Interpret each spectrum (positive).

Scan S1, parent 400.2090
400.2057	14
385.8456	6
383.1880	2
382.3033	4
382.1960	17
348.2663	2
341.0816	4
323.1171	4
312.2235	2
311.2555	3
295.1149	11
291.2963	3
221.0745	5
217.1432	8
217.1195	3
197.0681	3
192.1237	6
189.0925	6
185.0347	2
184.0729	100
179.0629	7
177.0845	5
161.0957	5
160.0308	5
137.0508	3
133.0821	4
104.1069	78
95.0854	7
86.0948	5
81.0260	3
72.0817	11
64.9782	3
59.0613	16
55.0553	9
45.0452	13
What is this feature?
A weak lead: LPC 8:0;O, C16H34NO8P, [M+H]+. Estimated probability 0.75.
Peak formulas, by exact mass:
72.0817 C4H10N+
95.0854 C7H11+
104.1069 C5H14NO+
161.0957 C11H13O+
184.0729 C5H15NO4P+
192.1237 C8H18NO4+
217.1432 C11H21O4+ (C5H14NO4P lost)
400.2057 C16H35NO8P+ precursor

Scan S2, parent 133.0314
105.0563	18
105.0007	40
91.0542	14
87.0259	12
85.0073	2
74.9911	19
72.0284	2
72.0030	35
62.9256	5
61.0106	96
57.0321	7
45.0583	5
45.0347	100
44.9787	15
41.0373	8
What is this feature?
Best ion formula, uncertain: C5H9O2S+. This spectrum alone may not be enough to confirm it. Estimated probability 0.68.
Peak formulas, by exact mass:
44.9787 CHS+ (C4H8O2 lost)
61.0106 C2H5S+ (C3H4O2 lost)
87.0259 C4H7S+ (CH2O2 lost)
105.0007 C3H5O2S+ (C2H4 lost)

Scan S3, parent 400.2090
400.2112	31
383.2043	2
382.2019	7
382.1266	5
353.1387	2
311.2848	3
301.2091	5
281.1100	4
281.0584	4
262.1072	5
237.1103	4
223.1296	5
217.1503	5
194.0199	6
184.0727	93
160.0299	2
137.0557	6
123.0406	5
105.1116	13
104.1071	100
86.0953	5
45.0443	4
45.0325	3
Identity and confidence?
A weak lead: LPC 8:0;O, C16H34NO8P, [M+H]+. Another ion of the same compound would help confirm this. Estimated probability 0.69.
Peak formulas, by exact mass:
104.1071 C5H14NO+
184.0727 C5H15NO4P+
194.0199 C5H9NO5P+
400.2112 C16H35NO8P+ precursor

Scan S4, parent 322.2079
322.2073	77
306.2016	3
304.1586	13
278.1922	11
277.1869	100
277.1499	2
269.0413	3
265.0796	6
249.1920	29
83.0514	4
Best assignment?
Neutral losses: CH3NO to 277.1869. Formula: undetermined. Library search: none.

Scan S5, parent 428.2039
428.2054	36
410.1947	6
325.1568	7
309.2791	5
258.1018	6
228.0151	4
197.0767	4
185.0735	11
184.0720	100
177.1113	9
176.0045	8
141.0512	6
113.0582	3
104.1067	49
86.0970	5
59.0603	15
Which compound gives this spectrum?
Likely the lipid LPC 9:1;O2 (C17H34NO9P, [M+H]+). Estimated probability 0.74.
Peak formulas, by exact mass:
86.0970 C5H12N+
104.1067 C5H14NO+
177.1113 C8H17O4+
184.0720 C5H15NO4P+
410.1947 C17H33NO8P+ (H2O lost)
428.2054 C17H35NO9P+ precursor

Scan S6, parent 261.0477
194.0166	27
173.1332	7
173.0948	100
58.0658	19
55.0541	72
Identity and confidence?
By mass alone: 58.0658 C3H8N+, 55.0541 C4H7+. Formula: undetermined. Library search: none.

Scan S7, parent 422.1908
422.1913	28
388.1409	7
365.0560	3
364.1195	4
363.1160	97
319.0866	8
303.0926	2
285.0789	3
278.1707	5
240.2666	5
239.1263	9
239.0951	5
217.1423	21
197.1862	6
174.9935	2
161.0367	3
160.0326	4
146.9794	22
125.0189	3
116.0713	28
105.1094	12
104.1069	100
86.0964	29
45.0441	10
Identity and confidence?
A weak lead: LPC 8:0;O, C16H34NO8P, [M+Na]+. Estimated probability 0.79.
Peak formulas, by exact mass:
86.0964 C5H12N+
104.1069 C5H14NO+
116.0713 C5H10NO2+
217.1423 C11H21O4+
363.1160 C13H25NaO8P+ (C3H9N lost)
422.1913 C16H34NNaO8P+ precursor

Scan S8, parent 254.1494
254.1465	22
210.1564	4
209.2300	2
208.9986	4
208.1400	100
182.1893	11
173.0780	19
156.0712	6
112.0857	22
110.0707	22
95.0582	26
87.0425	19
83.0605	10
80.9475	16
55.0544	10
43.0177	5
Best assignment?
C12H20N3O3+; most likely C12H19N3O3 as [M+H]+. No structure assigned.

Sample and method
Organism or sample type: Homo sapiens
Acquired on: 6545 Q-TOF LC/MS
Study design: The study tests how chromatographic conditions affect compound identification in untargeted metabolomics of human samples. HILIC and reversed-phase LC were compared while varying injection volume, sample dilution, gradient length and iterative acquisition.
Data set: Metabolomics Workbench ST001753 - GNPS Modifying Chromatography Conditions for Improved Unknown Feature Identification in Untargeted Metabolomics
Tags: GNPS
MassIVE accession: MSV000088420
